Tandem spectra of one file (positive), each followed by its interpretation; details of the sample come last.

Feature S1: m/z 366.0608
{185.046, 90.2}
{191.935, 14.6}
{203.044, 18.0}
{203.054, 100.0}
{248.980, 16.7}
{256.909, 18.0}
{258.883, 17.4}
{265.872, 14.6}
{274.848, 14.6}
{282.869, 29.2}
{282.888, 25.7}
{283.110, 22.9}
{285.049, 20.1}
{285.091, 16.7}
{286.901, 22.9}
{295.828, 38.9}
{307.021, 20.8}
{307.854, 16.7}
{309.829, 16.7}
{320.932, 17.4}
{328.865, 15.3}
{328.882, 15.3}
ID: Reads as inorganic or metal-containing ion. (p = 0.65). Retention 44 s.

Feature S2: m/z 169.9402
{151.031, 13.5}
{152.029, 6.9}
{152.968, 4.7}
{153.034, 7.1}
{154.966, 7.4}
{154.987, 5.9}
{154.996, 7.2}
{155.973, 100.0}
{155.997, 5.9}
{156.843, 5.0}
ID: Reads as inorganic or metal-containing ion. A better scan would help confirm this. (p = 0.78). Retention 44 s.

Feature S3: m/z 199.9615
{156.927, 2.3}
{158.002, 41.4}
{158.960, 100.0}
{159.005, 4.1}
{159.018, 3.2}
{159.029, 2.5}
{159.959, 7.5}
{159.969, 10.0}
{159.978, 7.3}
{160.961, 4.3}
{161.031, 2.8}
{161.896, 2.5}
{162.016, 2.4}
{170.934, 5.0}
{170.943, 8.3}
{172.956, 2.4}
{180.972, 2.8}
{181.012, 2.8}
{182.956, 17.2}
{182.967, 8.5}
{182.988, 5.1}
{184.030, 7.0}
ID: Reads as inorganic or metal-containing ion. (p = 0.80). Retention 45 s.

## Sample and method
Sample origin: Zostera marina
Preparation in this study: Extracts dissolved in MeOH:water 1:1 at 1 mg/mL, 1 uL injected on Acquity UPLC HSS T3 C18 column, water/acetonitrile formic acid gradient, Xevo G2-XS QTOF, DDA MS/MS.
Extract: leaf surface, isopropanol dipping
Material: leaf
Method: UPLC-QTOF DDA MS/MS, 1 uL injection
Project: Zostera 171106 CDWpeak 150-1200mz
Keywords: seagrass
